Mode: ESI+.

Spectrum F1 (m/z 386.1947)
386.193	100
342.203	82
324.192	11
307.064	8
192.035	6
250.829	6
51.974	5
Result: Likely formula C20H29NO5 ([M+Na]+, ion C20H29NNaO5+). This ion alone may not settle the call. Estimated probability 0.83. RT 47.0 min.
Peaks: 386.193 precursor; 342.203 C19H29NNaO3+; 324.192 C19H27NNaO2+

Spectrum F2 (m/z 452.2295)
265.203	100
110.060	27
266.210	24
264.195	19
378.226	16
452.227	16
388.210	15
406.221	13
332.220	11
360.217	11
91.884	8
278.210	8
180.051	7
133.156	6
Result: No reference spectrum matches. Formula candidates: C23H34NO8+, score 0.48. Neutral losses: CH2O2 to 406.221, CH2O2 + H2O to 388.210, C2H2O3 to 378.226. RT 47.1 min.

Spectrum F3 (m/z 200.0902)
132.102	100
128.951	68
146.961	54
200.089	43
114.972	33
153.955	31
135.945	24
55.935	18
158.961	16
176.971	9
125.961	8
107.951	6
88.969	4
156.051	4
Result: Reads as inorganic or metal-containing ion. Estimated probability 0.80. RT 47.2 min.

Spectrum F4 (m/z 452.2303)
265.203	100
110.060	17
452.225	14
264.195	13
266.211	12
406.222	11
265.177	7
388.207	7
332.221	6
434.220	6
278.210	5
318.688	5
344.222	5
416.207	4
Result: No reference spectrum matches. Formula candidates: C23H34NO8+, score 0.72. If right, neutral C23H33NO8, [M+H]+. Under C23H34NO8+: fragment formulas: 434.220 C23H32NO7+, 416.207 C23H30NO6+, 406.222 C22H32NO6+, 344.222 C21H30NO3+, 332.221 C20H30NO3+, 278.210 C17H28NO2+, 266.211 C16H28NO2+, 264.195 C16H26NO2+, 110.060 C6H8NO+. Neutral losses: CH2O2 to 406.222. RT 47.4 min.

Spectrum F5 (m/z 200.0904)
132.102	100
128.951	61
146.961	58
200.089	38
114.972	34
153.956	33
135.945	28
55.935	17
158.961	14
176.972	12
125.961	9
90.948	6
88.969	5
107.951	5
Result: Reads as inorganic or metal-containing ion. Estimated probability 0.80. RT 47.8 min.

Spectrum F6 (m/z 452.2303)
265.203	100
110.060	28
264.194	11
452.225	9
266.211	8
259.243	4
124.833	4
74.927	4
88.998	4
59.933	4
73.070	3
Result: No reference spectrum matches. Formula candidates: C23H34NO8+, score 0.23. RT 48.1 min.

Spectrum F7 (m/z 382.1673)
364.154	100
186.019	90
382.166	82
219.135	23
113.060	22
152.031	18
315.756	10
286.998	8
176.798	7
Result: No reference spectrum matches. Formula candidates: C13H29NNaO10+, score 0.15; C17H29NNaO5S+, score 0.09. Neutral losses: H2O to 364.154. RT 48.4 min.

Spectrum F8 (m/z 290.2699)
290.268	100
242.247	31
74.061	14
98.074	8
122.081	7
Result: Likely formula C16H35NO3 ([M+H]+, ion C16H36NO3+). Estimated probability 0.77. RT 48.5 min.
Peaks: 290.268 precursor; 242.247 C15H32NO+; 122.081 C4H12NO3+; 74.061 C3H8NO+
Possible structures for C16H36NO3 [M]+ (probability): dodecyl-hydroxy-bis(2-hydroxyethyl)azanium, CCCCCCCCCCCC[N+](O)(CCO)CCO 0.10; not listed 0.90

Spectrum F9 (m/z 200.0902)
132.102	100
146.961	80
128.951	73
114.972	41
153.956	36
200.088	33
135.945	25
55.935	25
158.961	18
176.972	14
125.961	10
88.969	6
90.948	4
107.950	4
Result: Reads as inorganic or metal-containing ion. Estimated probability 0.80. RT 48.5 min.

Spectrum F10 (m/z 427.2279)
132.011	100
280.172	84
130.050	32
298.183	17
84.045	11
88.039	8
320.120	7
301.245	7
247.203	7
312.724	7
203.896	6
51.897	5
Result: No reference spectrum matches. Formula candidates: C21H35N2O5S+, score 0.23. Neutral losses: C5H7NO3 to 298.183. Low-mass fragments fit 130.050 C5H8NO3+, 88.039 C3H6NO2+, 84.045 C4H6NO+. RT 49.0 min.

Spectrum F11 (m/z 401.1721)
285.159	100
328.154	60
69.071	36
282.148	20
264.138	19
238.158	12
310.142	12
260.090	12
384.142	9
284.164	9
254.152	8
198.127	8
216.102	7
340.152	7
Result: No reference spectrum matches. Formula candidates: C21H25N2O6+, score 0.73. If right, neutral C21H24N2O6, [M+H]+. Under C21H25N2O6+: fragment formulas: 384.142 C21H22NO6+, 340.152 C20H22NO4+, 328.154 C19H22NO4+, 310.142 C19H20NO3+, 285.159 C17H21N2O2+, 284.164 C18H22NO2+, 282.148 C18H20NO2+, 264.138 C18H18NO+, 260.090 C14H14NO4+, 254.152 C17H20NO+, 238.158 C17H20N+, 216.102 C13H14NO2+, 198.127 C14H16N+, 69.071 C5H9+. RT 49.2 min.

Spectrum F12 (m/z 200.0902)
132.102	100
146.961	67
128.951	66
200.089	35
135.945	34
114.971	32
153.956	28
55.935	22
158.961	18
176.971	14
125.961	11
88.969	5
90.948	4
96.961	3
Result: Reads as inorganic or metal-containing ion. Estimated probability 0.80. RT 49.4 min.

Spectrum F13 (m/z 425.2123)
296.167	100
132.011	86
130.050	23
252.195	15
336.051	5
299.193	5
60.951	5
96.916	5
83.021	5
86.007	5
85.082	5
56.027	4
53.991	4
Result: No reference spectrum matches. Formula candidates: C21H33N2O5S+, score 0.15. Neutral losses: C5H7NO3 to 296.167. RT 49.9 min.

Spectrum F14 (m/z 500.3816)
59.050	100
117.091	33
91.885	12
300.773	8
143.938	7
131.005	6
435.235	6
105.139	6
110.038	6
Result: [M+NH4]+ of C24H50O9, probably PPG (8), CC(O)COC(C)COC(C)COC(C)COC(C)COC(C)COC(C)COC(C)CO. Estimated probability 0.76. RT 50.1 min.
Peaks: 117.091 C6H13O2+; 59.050 C3H7O+
Possible structures for C24H50O9 [M+NH4]+ (probability): PPG (8), CC(O)COC(C)COC(C)COC(C)COC(C)COC(C)COC(C)COC(C)CO 0.76; not listed 0.24

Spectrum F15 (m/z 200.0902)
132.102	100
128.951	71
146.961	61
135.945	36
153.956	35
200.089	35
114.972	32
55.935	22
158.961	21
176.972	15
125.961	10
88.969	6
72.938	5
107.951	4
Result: Reads as inorganic or metal-containing ion. Estimated probability 0.80. RT 50.2 min.

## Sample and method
Sample origin: Streptomyces coelicolor
Mass spectrometer: Diones UltiMate 3000
Preparation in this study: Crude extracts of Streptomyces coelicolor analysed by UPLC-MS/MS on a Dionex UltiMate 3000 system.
Dataset: Streptomyces data August 2019
Repository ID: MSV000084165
